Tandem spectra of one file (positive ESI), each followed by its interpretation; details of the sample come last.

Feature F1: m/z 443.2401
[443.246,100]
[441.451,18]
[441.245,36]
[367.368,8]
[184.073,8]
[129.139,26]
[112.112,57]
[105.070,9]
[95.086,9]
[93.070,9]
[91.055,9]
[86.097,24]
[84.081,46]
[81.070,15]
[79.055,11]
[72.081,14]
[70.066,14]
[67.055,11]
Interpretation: Fragments with one fitting formula: 129.139 C7H17N2+, 112.112 C7H14N+, 105.070 C8H9+, 95.086 C7H11+, 93.070 C7H9+, 91.055 C7H7+, 86.097 C5H12N+, 84.081 C5H10N+, 81.070 C6H9+, 79.055 C6H7+, 72.081 C4H10N+, 70.066 C4H8N+, 67.055 C5H7+. Possible markers: 91.055 (benzyl or tropylium), 84.081 (lysine or pipecolate immonium), 70.066 (proline immonium). Formula: undetermined. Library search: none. RT 2.6 min.

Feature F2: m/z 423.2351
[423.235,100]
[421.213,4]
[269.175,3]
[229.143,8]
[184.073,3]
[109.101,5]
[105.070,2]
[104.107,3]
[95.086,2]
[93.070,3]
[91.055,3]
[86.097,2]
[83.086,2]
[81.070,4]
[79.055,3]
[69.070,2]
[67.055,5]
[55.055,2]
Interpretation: Fragments with one fitting formula: 109.101 C8H13+, 105.070 C8H9+, 104.107 C5H14NO+, 95.086 C7H11+, 93.070 C7H9+, 91.055 C7H7+, 86.097 C5H12N+, 83.086 C6H11+, 81.070 C6H9+, 79.055 C6H7+, 69.070 C5H9+, 67.055 C5H7+, 55.055 C4H7+. Possible markers: 104.107 (choline), 91.055 (benzyl or tropylium). Formula: undetermined. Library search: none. RT 2.6 min.

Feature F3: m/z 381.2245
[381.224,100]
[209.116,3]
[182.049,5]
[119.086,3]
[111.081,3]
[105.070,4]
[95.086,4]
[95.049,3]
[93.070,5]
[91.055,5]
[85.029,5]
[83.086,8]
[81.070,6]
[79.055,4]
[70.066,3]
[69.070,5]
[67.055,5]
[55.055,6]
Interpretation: Fragments with one fitting formula: 119.086 C9H11+, 111.081 C7H11O+, 105.070 C8H9+, 95.086 C7H11+, 95.049 C6H7O+, 93.070 C7H9+, 91.055 C7H7+, 85.029 C4H5O2+, 83.086 C6H11+, 81.070 C6H9+, 79.055 C6H7+, 70.066 C4H8N+, 69.070 C5H9+, 67.055 C5H7+, 55.055 C4H7+. Possible markers: 91.055 (benzyl or tropylium), 70.066 (proline immonium). Formula: undetermined. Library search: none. RT 2.6 min.

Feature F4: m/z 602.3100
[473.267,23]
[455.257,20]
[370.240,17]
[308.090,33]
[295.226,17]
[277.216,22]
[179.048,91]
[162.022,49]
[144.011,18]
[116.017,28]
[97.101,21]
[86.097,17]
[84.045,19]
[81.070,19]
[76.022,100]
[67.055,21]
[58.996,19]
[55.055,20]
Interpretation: Likely formula C28H47N3O9S ([M+H]+, ion C28H48N3O9S+). Class: Carboxylic acids and derivatives. RT 2.6 min.
Assigned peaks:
  55.055: C4H7+
  58.996: C2H3S+
  67.055: C5H7+
  76.022: C2H6NS+
  81.070: C6H9+
  84.045: C4H6NO+
  86.097: C5H12N+
  97.101: C7H13+
  116.017: C4H6NOS+
  144.011: C5H6NO2S+
  277.216: C16H27N3O+•
  295.226: C16H29N3O2+•
  308.090: C15H16O7+•
  370.240: C23H32NO3+

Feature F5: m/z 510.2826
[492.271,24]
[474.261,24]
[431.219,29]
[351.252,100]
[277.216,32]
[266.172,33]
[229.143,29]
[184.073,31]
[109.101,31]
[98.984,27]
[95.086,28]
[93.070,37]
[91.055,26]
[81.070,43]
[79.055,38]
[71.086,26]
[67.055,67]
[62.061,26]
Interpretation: Tentative formulas, best first: C23H45NO9P+ (score 0.82, explains 100%); C28H41NNaO6+ (score 0.15, explains 100%). Top candidate: [M+H]+ of C23H44NO9P. If C23H45NO9P+: main product ions: 492.271 C23H43NO8P+, 474.261 C23H41NO7P+, 431.219 C21H36O7P+, 351.252 C21H35O4+, 277.216 C18H29O2+, 229.143 C12H21O4+, 184.073 C5H15NO4P+, 109.101 C8H13+, 98.984 H4O4P+, 95.086 C7H11+, 93.070 C7H9+, 91.055 C7H7+, 81.070 C6H9+, 79.055 C6H7+, 71.086 C5H11+, 67.055 C5H7+, 62.061 C2H8NO+. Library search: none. RT 2.6 min.

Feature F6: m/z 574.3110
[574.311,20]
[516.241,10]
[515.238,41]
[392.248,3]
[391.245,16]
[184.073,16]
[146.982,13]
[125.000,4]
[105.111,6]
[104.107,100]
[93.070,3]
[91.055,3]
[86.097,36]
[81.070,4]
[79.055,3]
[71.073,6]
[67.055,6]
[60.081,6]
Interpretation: A weak lead: LPC 18:2;O2, C26H50NO9P, [M+Na]+. A better scan would help confirm this. RT 2.6 min.
Assigned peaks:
  60.081: C3H10N+
  67.055: C5H7+
  81.070: C6H9+
  86.097: C5H12N+
  104.107: C5H14NO+
  146.982: C2H5NaO4P+
  391.245: C21H36NaO5+ loss of C5H14NO4P
  515.238: C23H41NaO9P+ loss of C3H9N
  574.311: C26H50NNaO9P+ precursor

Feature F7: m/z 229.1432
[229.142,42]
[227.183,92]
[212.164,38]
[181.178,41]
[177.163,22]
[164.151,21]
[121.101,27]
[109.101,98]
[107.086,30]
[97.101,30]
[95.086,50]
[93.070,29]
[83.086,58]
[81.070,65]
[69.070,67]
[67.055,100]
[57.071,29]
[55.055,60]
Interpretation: Likely formula C12H20O4 ([M+H]+, ion C12H21O4+). A better scan would help confirm this. RT 2.6 min.
Assigned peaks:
  55.055: C4H7+ loss of C8H14O4
  57.071: C4H9+ loss of C8H12O4
  67.055: C5H7+ loss of C7H14O4
  69.070: C5H9+ loss of C7H12O4
  81.070: C6H9+ loss of C6H12O4
  83.086: C6H11+ loss of C6H10O4
  93.070: C7H9+ loss of C5H12O4
  95.086: C7H11+ loss of C5H10O4
  97.101: C7H13+ loss of C5H8O4
  107.086: C8H11+ loss of C4H10O4
  109.101: C8H13+ loss of C4H8O4
  121.101: C9H13+ loss of C3H8O4
  229.142: C12H21O4+ precursor

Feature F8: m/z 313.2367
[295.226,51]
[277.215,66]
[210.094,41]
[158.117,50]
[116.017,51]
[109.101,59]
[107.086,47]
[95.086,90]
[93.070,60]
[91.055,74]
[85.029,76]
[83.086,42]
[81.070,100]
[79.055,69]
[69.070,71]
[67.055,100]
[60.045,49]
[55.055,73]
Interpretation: Fragments with one fitting formula: 109.101 C8H13+, 107.086 C8H11+, 95.086 C7H11+, 93.070 C7H9+, 91.055 C7H7+, 85.029 C4H5O2+, 83.086 C6H11+, 81.070 C6H9+, 79.055 C6H7+, 69.070 C5H9+, 67.055 C5H7+, 60.045 C2H6NO+, 55.055 C4H7+. Possible markers: 91.055 (benzyl or tropylium). Formula: undetermined. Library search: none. RT 2.6 min.

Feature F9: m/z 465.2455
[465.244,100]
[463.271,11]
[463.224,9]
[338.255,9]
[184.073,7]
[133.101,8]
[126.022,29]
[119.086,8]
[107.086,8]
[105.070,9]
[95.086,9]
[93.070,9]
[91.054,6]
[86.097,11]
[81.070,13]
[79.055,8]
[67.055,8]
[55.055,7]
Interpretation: Fragments with one fitting formula: 133.101 C10H13+, 119.086 C9H11+, 107.086 C8H11+, 105.070 C8H9+, 95.086 C7H11+, 93.070 C7H9+, 91.054 C7H7+, 86.097 C5H12N+, 81.070 C6H9+, 79.055 C6H7+, 67.055 C5H7+, 55.055 C4H7+. Possible markers: 91.054 (benzyl or tropylium). Formula: undetermined. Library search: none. RT 2.6 min.

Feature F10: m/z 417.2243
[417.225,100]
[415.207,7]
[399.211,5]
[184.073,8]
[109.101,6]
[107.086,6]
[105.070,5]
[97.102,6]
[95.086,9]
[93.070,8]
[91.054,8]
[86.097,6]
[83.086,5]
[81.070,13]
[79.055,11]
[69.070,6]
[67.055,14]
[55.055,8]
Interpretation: Fragments with one fitting formula: 109.101 C8H13+, 107.086 C8H11+, 105.070 C8H9+, 97.102 C7H13+, 95.086 C7H11+, 93.070 C7H9+, 91.054 C7H7+, 86.097 C5H12N+, 83.086 C6H11+, 81.070 C6H9+, 79.055 C6H7+, 69.070 C5H9+, 67.055 C5H7+, 55.055 C4H7+. Possible markers: 91.054 (benzyl or tropylium). Tentative formulas, best first: C19H33N2O8+ (score 0.22, explains 92%). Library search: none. RT 2.6 min.

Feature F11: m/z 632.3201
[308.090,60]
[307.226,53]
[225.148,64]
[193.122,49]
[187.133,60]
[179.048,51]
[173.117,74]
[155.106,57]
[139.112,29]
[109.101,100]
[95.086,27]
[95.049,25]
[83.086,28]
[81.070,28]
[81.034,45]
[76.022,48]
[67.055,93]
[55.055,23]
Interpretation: Tentative composition C29H50N3O10S+. RT 2.6 min.
Assigned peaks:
  55.055: C4H7+
  67.055: C5H7+
  76.022: C2H6NS+
  81.034: C5H5O+
  81.070: C6H9+
  83.086: C6H11+
  95.049: C6H7O+
  95.086: C7H11+
  109.101: C8H13+
  139.112: C9H15O+
  155.106: C9H15O2+
  173.117: C9H17O3+
  187.133: C10H19O3+
  193.122: C12H17O2+
  307.226: C17H29N3O2+•
  308.090: C15H16O7+•

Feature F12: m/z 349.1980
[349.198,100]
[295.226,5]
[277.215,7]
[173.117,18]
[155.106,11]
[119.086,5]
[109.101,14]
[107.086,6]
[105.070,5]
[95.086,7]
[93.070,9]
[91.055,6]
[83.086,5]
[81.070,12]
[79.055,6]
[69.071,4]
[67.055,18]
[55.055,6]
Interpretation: Tentative composition C18H30NaO5+. RT 2.6 min.
Assigned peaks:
  55.055: C4H7+
  67.055: C5H7+
  69.071: C5H9+
  79.055: C6H7+
  81.070: C6H9+
  83.086: C6H11+
  91.055: C7H7+
  93.070: C7H9+
  95.086: C7H11+
  105.070: C8H9+
  107.086: C8H11+
  109.101: C8H13+
  119.086: C9H11+
  155.106: C9H15O2+ loss of C9H15NaO3
  173.117: C9H17O3+ loss of C9H13NaO2
  277.215: C16H30NaO2+ loss of C2O3
  349.198: C18H30NaO5+ precursor

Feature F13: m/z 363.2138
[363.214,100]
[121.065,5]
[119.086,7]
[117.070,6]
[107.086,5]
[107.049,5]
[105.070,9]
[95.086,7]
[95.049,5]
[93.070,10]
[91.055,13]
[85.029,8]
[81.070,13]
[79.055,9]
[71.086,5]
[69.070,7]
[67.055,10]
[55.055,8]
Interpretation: Fragments with one fitting formula: 121.065 C8H9O+, 119.086 C9H11+, 117.070 C9H9+, 107.086 C8H11+, 107.049 C7H7O+, 105.070 C8H9+, 95.086 C7H11+, 95.049 C6H7O+, 93.070 C7H9+, 91.055 C7H7+, 85.029 C4H5O2+, 81.070 C6H9+, 79.055 C6H7+, 71.086 C5H11+, 69.070 C5H9+, 67.055 C5H7+, 55.055 C4H7+. Possible markers: 91.055 (benzyl or tropylium). Formula: undetermined. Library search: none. RT 2.7 min.

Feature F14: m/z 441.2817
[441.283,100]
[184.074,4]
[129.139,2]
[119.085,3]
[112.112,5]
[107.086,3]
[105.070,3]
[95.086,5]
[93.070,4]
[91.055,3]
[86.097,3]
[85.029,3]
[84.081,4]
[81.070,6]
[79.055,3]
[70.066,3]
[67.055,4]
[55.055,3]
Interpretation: Fragments with one fitting formula: 129.139 C7H17N2+, 119.085 C9H11+, 112.112 C7H14N+, 107.086 C8H11+, 105.070 C8H9+, 95.086 C7H11+, 93.070 C7H9+, 91.055 C7H7+, 86.097 C5H12N+, 85.029 C4H5O2+, 84.081 C5H10N+, 81.070 C6H9+, 79.055 C6H7+, 70.066 C4H8N+, 67.055 C5H7+, 55.055 C4H7+. Possible markers: 91.055 (benzyl or tropylium), 84.081 (lysine or pipecolate immonium), 70.066 (proline immonium). Tentative formulas, best first: C20H37N6O5+ (score 0.14, explains 100%). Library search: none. RT 2.7 min.

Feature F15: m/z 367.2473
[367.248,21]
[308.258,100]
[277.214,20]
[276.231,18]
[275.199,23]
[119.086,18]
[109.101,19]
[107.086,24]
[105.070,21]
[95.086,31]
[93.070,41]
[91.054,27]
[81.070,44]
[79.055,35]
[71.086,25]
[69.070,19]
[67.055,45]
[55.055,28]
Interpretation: Tentative composition C21H35O5+. RT 2.7 min.
Assigned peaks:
  55.055: C4H7+
  67.055: C5H7+
  69.070: C5H9+
  71.086: C5H11+
  79.055: C6H7+
  81.070: C6H9+
  91.054: C7H7+
  93.070: C7H9+
  95.086: C7H11+
  105.070: C8H9+
  107.086: C8H11+
  109.101: C8H13+
  119.086: C9H11+
  367.248: C21H35O5+ precursor

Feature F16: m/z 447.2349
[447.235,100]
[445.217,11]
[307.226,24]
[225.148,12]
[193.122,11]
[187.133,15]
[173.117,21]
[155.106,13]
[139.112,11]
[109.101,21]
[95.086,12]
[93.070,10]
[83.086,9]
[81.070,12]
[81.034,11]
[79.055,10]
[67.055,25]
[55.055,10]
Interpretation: Fragments with one fitting formula: 109.101 C8H13+, 95.086 C7H11+, 93.070 C7H9+, 83.086 C6H11+, 81.070 C6H9+, 81.034 C5H5O+, 79.055 C6H7+, 67.055 C5H7+, 55.055 C4H7+. Formula: undetermined. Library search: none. RT 2.7 min.

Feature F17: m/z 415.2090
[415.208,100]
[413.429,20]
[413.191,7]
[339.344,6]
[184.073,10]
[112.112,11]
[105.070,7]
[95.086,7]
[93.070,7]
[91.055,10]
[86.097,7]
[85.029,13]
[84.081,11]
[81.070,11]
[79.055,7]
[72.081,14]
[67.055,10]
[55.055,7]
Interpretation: Fragments with one fitting formula: 112.112 C7H14N+, 105.070 C8H9+, 95.086 C7H11+, 93.070 C7H9+, 91.055 C7H7+, 86.097 C5H12N+, 85.029 C4H5O2+, 84.081 C5H10N+, 81.070 C6H9+, 79.055 C6H7+, 72.081 C4H10N+, 67.055 C5H7+, 55.055 C4H7+. Possible markers: 91.055 (benzyl or tropylium), 84.081 (lysine or pipecolate immonium). Formula: undetermined. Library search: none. RT 2.7 min.

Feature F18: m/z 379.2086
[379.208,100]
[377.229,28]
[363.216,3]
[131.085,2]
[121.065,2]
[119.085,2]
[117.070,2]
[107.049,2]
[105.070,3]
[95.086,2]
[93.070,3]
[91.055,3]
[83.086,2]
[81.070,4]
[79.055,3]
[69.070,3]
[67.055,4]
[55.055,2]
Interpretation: Likely formula C19H32O6 ([M+Na]+, ion C19H32NaO6+). RT 2.7 min.

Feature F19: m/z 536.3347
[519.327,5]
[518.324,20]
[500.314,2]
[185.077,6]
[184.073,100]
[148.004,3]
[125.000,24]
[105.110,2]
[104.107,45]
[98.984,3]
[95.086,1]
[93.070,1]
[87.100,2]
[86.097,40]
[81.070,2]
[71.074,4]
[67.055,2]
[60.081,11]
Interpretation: Likely formula C26H50NO8P ([M+H]+, ion C26H51NO8P+). Class: Glycerophospholipids. RT 2.7 min.
Assigned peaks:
  60.081: C3H10N+
  86.097: C5H12N+
  104.107: C5H14NO+
  125.000: C2H6O4P+
  184.073: C5H15NO4P+
  518.324: C26H49NO7P+ loss of H2O

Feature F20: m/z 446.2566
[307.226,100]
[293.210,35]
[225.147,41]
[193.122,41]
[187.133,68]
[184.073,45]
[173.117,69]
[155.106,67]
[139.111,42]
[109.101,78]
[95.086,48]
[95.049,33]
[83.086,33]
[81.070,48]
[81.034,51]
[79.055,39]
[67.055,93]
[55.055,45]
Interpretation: Fragments with one fitting formula: 109.101 C8H13+, 95.086 C7H11+, 95.049 C6H7O+, 83.086 C6H11+, 81.070 C6H9+, 81.034 C5H5O+, 79.055 C6H7+, 67.055 C5H7+, 55.055 C4H7+. Formula: undetermined. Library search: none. RT 2.7 min.

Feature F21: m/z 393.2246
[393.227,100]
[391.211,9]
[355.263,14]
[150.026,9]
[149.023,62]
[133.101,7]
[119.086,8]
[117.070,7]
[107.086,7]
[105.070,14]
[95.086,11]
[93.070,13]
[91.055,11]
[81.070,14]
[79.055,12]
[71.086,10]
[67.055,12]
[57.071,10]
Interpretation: Tentative composition C20H34NaO6+. RT 2.7 min.
Assigned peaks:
  57.071: C4H9+
  67.055: C5H7+
  71.086: C5H11+
  79.055: C6H7+
  81.070: C6H9+
  91.055: C7H7+
  93.070: C7H9+
  95.086: C7H11+
  105.070: C8H9+
  107.086: C8H11+
  117.070: C9H9+
  119.086: C9H11+
  133.101: C10H13+
  149.023: C8H5O3+
  393.227: C20H34NaO6+ precursor

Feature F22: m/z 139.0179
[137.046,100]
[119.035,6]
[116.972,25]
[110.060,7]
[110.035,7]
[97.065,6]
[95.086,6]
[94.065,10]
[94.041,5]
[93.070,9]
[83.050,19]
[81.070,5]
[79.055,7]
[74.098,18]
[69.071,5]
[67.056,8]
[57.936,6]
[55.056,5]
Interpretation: Formula: undetermined. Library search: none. RT 2.7 min.

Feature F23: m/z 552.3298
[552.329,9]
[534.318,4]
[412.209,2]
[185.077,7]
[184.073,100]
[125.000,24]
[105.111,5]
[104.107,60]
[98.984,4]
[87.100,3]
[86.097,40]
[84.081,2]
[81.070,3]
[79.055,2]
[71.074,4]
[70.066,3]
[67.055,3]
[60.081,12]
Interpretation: A weak lead: LPC 18:2;O2, C26H50NO9P, [M+H]+. RT 2.7 min.
Assigned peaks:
  60.081: C3H10N+
  86.097: C5H12N+
  104.107: C5H14NO+
  125.000: C2H6O4P+
  184.073: C5H15NO4P+
  534.318: C26H49NO8P+ loss of H2O
  552.329: C26H51NO9P+ precursor

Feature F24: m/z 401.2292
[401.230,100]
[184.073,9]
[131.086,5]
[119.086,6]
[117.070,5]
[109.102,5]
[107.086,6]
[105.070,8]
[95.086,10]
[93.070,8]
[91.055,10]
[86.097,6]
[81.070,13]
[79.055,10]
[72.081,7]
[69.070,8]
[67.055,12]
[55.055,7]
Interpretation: Fragments with one fitting formula: 131.086 C10H11+, 119.086 C9H11+, 117.070 C9H9+, 109.102 C8H13+, 107.086 C8H11+, 105.070 C8H9+, 95.086 C7H11+, 93.070 C7H9+, 91.055 C7H7+, 86.097 C5H12N+, 81.070 C6H9+, 79.055 C6H7+, 72.081 C4H10N+, 69.070 C5H9+, 67.055 C5H7+, 55.055 C4H7+. Possible markers: 91.055 (benzyl or tropylium). Tentative formulas, best first: C19H33N2O7+ (score 0.09, explains 96%). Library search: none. RT 2.7 min.

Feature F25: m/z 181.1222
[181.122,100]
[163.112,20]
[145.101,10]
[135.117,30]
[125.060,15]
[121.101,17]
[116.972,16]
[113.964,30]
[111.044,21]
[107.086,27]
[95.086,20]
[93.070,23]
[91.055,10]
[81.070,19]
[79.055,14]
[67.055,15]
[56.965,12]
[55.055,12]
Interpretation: Ion formula C11H17O2+; adduct and structure open. May be an in-source fragment. RT 2.7 min.
Assigned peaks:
  55.055: C4H7+ loss of C7H10O2
  67.055: C5H7+ loss of C6H10O2
  79.055: C6H7+ loss of C5H10O2
  81.070: C6H9+ loss of C5H8O2
  91.055: C7H7+ loss of C4H10O2
  93.070: C7H9+ loss of C4H8O2
  95.086: C7H11+ loss of C4H6O2
  107.086: C8H11+ loss of C3H6O2
  111.044: C6H7O2+ loss of C5H10
  121.101: C9H13+ loss of C2H4O2
  125.060: C7H9O2+ loss of C4H8
  135.117: C10H15+ loss of CH2O2
  145.101: C11H13+ loss of 2 H2O
  163.112: C11H15O+ loss of H2O
  181.122: C11H17O2+ precursor

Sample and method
Species: Mus musculus
Instrument: Q Exactive Plus
Run details: time: 17 days after infection; health: healthy; method: C8 column, positive mode, Q Exactive Plus; material: oesophagus; treatment: uninfected, no treatment; strain: C3H/HeJ
Data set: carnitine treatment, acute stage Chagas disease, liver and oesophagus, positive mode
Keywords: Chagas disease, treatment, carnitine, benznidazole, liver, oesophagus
